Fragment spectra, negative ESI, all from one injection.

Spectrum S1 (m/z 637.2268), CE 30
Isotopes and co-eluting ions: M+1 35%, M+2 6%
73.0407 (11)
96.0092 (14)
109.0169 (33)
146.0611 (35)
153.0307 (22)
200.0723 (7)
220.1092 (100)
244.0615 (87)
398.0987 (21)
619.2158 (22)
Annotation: Best ion formula, uncertain: C30H33N6O10-. This ion alone may not settle the call. Confidence 0.81. Elutes at 223 s.
Peak assignments: 619.2158 = C30H31N6O9-; 398.0987 = C19H16N3O7-; 244.0615 = C13H10NO4-; 220.1092 = C11H14N3O2-; 200.0723 = C12H10NO2-; 153.0307 = C6H5N2O3-; 146.0611 = C9H8NO-; 109.0169 = C5H3NO2-•; 96.0092 = C4H2NO2-; 73.0407 = C2H5N2O-

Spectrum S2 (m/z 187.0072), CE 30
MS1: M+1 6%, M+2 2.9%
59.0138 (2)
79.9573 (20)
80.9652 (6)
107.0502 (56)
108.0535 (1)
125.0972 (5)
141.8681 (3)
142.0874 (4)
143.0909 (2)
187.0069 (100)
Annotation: [M-H]- of C7H8O4S, probably p-Cresol sulfate, Cc1ccc(OS(=O)(=O)O)cc1. Class: Organic sulfuric acids and derivatives. Confidence 0.73. Elutes at 227 s.
Structure candidates for C7H8O4S [M-H]-, most likely first: p-Cresol sulfate, Cc1ccc(OS(=O)(=O)O)cc1: 73%; o-cresol sulfate, Cc1ccccc1OS(=O)(=O)O: 5%; something else: 22%
Peak assignments: 187.0069 = C7H7O4S- precursor; 107.0502 = C7H7O-; 80.9652 = HO3S-

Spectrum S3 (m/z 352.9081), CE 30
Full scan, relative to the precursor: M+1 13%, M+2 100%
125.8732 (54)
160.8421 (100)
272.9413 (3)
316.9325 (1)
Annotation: Reads as inorganic or metal-containing ion. Confidence 0.80. Elutes at 226 s.

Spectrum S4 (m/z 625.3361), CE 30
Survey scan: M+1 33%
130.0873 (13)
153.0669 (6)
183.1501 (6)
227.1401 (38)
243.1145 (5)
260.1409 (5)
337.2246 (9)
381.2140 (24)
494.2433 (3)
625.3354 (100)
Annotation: Tentatively Isoleucine, L-prolyl-phenylalanyl-prolylglycyl-prolyl-, CCC(C)C(NC(=O)C1CCCN1C(=O)CNC(=O)C1CCCN1C(=O)C(Cc1ccccc1)NC(=O)C1CCCN1)C(=O)O or a related isomer (C32H46N6O7, [M-H]-). Class: Polypeptides. Confidence 0.52. Elutes at 224 s.
Structure candidates for C32H46N6O7 [M-H]-, most likely first: Isoleucine, L-prolyl-phenylalanyl-prolylglycyl-prolyl-, CCC(C)C(NC(=O)C1CCCN1C(=O)CNC(=O)C1CCCN1C(=O)C(Cc1ccccc1)NC(=O)C1CCCN1)C(=O)O: 37%; CC(C)CC(NC(=O)C1CCCN1C(=O)CNC(=O)C1CCCN1C(=O)C(Cc1ccccc1)NC(=O)C1CCCN1)C(=O)O (in silico): 5%; something else: 58%
Peak assignments: 625.3354 = C32H45N6O7- precursor; 381.2140 = C18H29N4O5-; 337.2246 = C17H29N4O3-; 260.1409 = C14H18N3O2-; 243.1145 = C14H15N2O2-; 227.1401 = C11H19N2O3-; 183.1501 = C10H19N2O-; 153.0669 = C7H9N2O2-; 130.0873 = C6H12NO2-

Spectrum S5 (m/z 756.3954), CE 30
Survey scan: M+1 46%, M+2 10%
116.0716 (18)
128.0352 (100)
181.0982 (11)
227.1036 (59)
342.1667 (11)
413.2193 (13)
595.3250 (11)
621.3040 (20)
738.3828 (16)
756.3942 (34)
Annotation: C37H54N7O10-; most likely C37H55N7O10 as [M-H]-. No structure assigned. Confidence 0.79. Elutes at 223 s.
Peak assignments: 756.3942 = C37H54N7O10- precursor; 738.3828 = C37H52N7O9-; 621.3040 = C32H41N6O7-; 342.1667 = C15H24N3O6-; 227.1036 = C10H15N2O4-; 181.0982 = C9H13N2O2-; 128.0352 = C5H6NO3-; 116.0716 = C5H10NO2-

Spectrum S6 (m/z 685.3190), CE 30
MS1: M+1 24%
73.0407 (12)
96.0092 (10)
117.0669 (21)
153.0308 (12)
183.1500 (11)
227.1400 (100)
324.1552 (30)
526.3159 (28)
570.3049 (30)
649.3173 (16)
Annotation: Low-mass fragments fit 153.0308 C6H5N2O3-, 117.0669 C4H9N2O2-, 96.0092 C4H2NO2-, 73.0407 C2H5N2O-. Elutes at 224 s.

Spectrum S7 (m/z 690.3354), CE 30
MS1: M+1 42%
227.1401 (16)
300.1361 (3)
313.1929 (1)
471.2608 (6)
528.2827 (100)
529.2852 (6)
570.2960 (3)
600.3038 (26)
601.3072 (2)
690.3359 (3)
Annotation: C33H48N5O11-; most likely C33H49N5O11 as [M-H]-. No structure assigned. Confidence 0.87. Elutes at 225 s.
Structure candidates for C33H49N5O11 [M-H]-, most likely first: CC(C)CC(NC(=O)C1CCCN1C(=O)C(Cc1ccccc1)NC(=O)C1CCCN1C(=O)CNCC(=O)C(O)C(O)C(O)CO)C(=O)O (in silico): 9%; CCC(C)C(NC(=O)C1CCCN1C(=O)C(Cc1ccccc1)NC(=O)C1CCCN1C(=O)CNCC(=O)C(O)C(O)C(O)CO)C(=O)O (in silico): 5%; something else: 86%
Peak assignments: 690.3359 = C33H48N5O11- precursor; 600.3038 = C30H42N5O8-; 528.2827 = C27H38N5O6-; 227.1401 = C11H19N2O3-

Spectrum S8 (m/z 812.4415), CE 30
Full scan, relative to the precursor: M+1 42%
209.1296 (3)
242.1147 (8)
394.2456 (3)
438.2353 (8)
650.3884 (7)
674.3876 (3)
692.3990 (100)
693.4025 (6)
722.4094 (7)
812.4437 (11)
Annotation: Best ion formula, uncertain: C37H62N7O13-. Confidence 0.53. Elutes at 224 s.
Peak assignments: 812.4437 = C37H62N7O13- precursor; 722.4094 = C34H56N7O10-; 650.3884 = C31H52N7O8-; 242.1147 = C10H16N3O4-

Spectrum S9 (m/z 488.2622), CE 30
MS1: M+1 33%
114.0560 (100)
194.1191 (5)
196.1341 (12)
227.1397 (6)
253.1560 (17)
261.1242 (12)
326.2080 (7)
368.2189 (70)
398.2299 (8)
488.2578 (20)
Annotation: Ranked ion formulas (unconfirmed): C22H38N3O9-, score 0.10. Low-mass fragments fit 114.0560 C5H8NO2-. Elutes at 225 s.

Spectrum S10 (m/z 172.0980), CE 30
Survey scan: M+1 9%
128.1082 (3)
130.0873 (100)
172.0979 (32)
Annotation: Tentatively N-acetyl-l-leucine, CC(=O)NC(CC(C)C)C(=O)O or a related isomer (C8H15NO3, [M-H]-). Class: Carboxylic acids and derivatives. Confidence 0.52. Elutes at 222 s.
Structure candidates for C8H15NO3 [M-H]-, most likely first: N-acetyl-l-leucine, CC(=O)NC(CC(C)C)C(=O)O: 52%; N-Acetyl-allo-isoleucine, CCC(C)C(NC(C)=O)C(=O)O: 19%; something else: 29%
Peak assignments: 172.0979 = C8H14NO3- precursor; 130.0873 = C6H12NO2-

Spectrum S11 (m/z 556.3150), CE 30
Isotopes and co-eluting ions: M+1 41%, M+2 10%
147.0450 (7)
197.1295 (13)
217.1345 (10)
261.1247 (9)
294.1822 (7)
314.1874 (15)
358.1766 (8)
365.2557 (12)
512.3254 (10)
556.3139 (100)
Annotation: Likely CC(C)C(N)C(=O)NC(C(=O)N1CCCC1C(=O)N1CCCC1C(=O)NC(Cc1ccccc1)C(=O)O)C(C)C or a close isomer (C29H43N5O6, [M-H]-). Confidence 0.71. Elutes at 223 s.
Structure candidates for C29H43N5O6 [M-H]-, most likely first: CC(C)C(N)C(=O)NC(C(=O)N1CCCC1C(=O)N1CCCC1C(=O)NC(Cc1ccccc1)C(=O)O)C(C)C: 71%; something else: 29%
Peak assignments: 556.3139 = C29H42N5O6- precursor; 512.3254 = C28H42N5O4-; 365.2557 = C19H33N4O3-; 358.1766 = C19H24N3O4-; 314.1874 = C18H24N3O2-; 294.1822 = C15H24N3O3-; 261.1247 = C14H17N2O3-; 217.1345 = C13H17N2O-; 197.1295 = C10H17N2O2-; 147.0450 = C9H7O2-

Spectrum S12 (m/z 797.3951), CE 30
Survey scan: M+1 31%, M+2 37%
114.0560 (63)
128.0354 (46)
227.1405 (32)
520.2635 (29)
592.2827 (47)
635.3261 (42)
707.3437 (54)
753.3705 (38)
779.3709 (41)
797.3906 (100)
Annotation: Low-mass fragments fit 128.0354 C5H6NO3-, 114.0560 C5H8NO2-. Elutes at 223 s.

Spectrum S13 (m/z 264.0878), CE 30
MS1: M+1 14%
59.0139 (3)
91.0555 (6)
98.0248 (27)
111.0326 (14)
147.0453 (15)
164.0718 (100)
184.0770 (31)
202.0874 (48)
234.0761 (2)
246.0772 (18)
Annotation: [M-H]- of C13H15NO5; best candidate, uncertain: N-succinyl-phenylalanine, O=C(O)CCC(=O)NC(Cc1ccccc1)C(=O)O. Class: Carboxylic acids and derivatives. Confidence 0.69. Elutes at 226 s.
Structure candidates for C13H15NO5 [M-H]-, most likely first: N-succinyl-phenylalanine, O=C(O)CCC(=O)NC(Cc1ccccc1)C(=O)O: 69%; something else: 31%
Peak assignments: 246.0772 = C13H12NO4-; 202.0874 = C12H12NO2-; 184.0770 = C12H10NO-; 164.0718 = C9H10NO2-; 147.0453 = C9H7O2-; 111.0326 = C5H5NO2-•; 98.0248 = C4H4NO2-; 91.0555 = C7H7-

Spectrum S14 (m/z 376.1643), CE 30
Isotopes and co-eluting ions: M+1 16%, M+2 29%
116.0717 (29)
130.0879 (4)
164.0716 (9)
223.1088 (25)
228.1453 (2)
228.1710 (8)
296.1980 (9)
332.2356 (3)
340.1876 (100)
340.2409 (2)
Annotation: Best ion formula, uncertain: C16H27ClN3O5-. Confidence 0.67. Elutes at 222 s.
Structure candidates for C16H27N3O5 [M+Cl]-, most likely first: CCC(C)C(NC(=O)C1CCC(=O)N1)C(=O)NC(C(=O)O)C(C)C (in silico): 10%; CC(C)CC(NC(=O)C1CCC(=O)N1)C(=O)NC(C(=O)O)C(C)C (in silico): 3%; something else: 87%
Peak assignments: 340.1876 = C16H26N3O5-; 296.1980 = C15H26N3O3-; 228.1710 = C11H22N3O2-; 223.1088 = C11H15N2O3-; 164.0716 = C9H10NO2-; 116.0717 = C5H10NO2-

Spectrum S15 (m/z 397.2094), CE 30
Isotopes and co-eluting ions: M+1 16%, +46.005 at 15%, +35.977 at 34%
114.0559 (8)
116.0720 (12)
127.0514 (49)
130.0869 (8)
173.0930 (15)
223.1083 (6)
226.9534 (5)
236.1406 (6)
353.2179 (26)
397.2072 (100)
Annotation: Best ion formula, uncertain: C18H29N4O6-. Confidence 0.83. Elutes at 223 s.
Peak assignments: 397.2072 = C18H29N4O6- precursor; 236.1406 = C12H18N3O2-; 223.1083 = C11H15N2O3-; 173.0930 = C7H13N2O3-; 130.0869 = C6H12NO2-; 127.0514 = C5H7N2O2-; 116.0720 = C5H10NO2-; 114.0559 = C5H8NO2-

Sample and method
Organism or sample type: Lacticaseibacillus casei
Mass spectrometer: Thermo Orbitrap Exploris 120
Medium: MRS
Dose: 1.5 mM
Genotype: wild type
Method: negative ion mode, reversed phase
Material: bacterial cells
Treatment: hydrogen peroxide oxidative stress
Time: 2 hours
Project: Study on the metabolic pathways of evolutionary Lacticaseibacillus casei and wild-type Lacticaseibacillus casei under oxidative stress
